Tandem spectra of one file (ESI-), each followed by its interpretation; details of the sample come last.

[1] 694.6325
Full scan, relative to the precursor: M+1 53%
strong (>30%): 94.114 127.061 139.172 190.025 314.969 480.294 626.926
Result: Composition C43H84NO5-; not identified further. This scan alone may not settle the call. Some main peaks are unassigned, so the spectrum may be mixed. Retention time: 610 s. CE 35.

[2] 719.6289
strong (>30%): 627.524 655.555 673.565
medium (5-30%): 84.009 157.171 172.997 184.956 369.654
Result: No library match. Formula: undetermined. The spectrum may be mixed. Retention time: 610 s. CE 35.

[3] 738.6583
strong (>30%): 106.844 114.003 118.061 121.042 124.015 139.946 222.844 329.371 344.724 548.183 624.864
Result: Tentative composition C45H88NO6-. This scan alone may not settle the call. Some main peaks are unassigned, so the spectrum may be mixed. Retention time: 611 s. CE 35.

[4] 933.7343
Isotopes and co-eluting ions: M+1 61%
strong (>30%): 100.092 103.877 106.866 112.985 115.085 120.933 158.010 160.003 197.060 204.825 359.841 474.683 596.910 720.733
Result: Tentative composition C56H101O10-. This scan alone may not settle the call. Some main peaks are unassigned, so the spectrum may be mixed. Retention time: 611 s. CE 35.

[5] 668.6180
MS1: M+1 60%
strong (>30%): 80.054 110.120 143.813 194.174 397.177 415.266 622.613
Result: Tentative composition C41H82NO5-. Some main peaks are unassigned, so the spectrum may be mixed. Retention time: 611 s. CE 35.

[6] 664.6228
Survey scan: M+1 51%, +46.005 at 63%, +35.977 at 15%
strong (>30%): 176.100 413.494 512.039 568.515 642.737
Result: Tentative composition C42H82NO4-. Another ion of the same compound would help confirm this. Some main peaks are unassigned, so the spectrum may be mixed. Retention time: 612 s. CE 35.

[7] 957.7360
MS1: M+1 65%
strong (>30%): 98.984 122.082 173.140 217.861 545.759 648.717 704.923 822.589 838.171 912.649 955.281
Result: Tentative composition C65H97O5-. Another ion of the same compound would help confirm this. Some main peaks are unassigned, so the spectrum may be mixed. Retention time: 612 s. CE 35.

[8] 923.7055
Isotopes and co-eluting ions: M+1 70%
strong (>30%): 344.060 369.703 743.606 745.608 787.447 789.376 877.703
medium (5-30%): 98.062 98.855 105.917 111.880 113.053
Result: Tentative composition C61H93O6-. What was isolated is the M+2 isotope of that ion. Retention time: 613 s. CE 35.

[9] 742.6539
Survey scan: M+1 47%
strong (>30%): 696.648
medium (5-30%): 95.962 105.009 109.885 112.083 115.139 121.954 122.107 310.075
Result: Tentative composition C44H88NO7-. (p = 0.75). Retention time: 613 s. CE 35.
Annotated peaks: 696.648: C43H86NO5- loss of CH2O2

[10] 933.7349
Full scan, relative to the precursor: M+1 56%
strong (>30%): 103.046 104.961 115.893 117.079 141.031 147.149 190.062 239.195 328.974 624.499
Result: Tentative composition C56H101O10-. This scan alone may not settle the call. Some main peaks are unassigned, so the spectrum may be mixed. Retention time: 613 s. CE 35.

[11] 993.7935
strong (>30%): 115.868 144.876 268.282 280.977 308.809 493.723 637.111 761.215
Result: Tentative composition C66H105O6-. This scan alone may not settle the call. Some main peaks are unassigned, so the spectrum may be mixed. The spectrum may be mixed. Retention time: 613 s. CE 35.

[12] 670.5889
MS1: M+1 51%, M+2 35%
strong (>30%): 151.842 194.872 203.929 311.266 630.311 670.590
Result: Reads as inorganic or metal-containing ion. (p = 0.65). Retention time: 614 s. CE 35.

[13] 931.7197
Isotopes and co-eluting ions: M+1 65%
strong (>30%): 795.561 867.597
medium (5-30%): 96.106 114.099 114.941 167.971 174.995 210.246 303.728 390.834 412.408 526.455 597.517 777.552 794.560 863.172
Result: Tentative composition C56H99O10-. This scan alone may not settle the call. Some main peaks are unassigned, so the spectrum may be mixed. Retention time: 614 s. CE 35.

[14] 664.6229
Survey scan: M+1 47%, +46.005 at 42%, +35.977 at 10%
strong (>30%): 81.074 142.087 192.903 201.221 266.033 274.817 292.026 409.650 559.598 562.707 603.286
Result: Tentative composition C42H82NO4-. Another ion of the same compound would help confirm this. Some main peaks are unassigned, so the spectrum may be mixed. Retention time: 615 s. CE 35.

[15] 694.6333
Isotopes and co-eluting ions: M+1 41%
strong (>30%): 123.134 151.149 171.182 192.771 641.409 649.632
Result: Tentative composition C43H84NO5-. This scan alone may not settle the call. Some main peaks are unassigned, so the spectrum may be mixed. Retention time: 616 s. CE 35.

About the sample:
Organism: Homo sapiens
Instrument: Obitrap ID-X Tribrid
This injection: clinical group: deceased body donor; decomposition stage: Fresh; material: tibial bone; time: 2-10 days (fresh, pre-placement); method: HILIC, negative ESI, metabolomics
Data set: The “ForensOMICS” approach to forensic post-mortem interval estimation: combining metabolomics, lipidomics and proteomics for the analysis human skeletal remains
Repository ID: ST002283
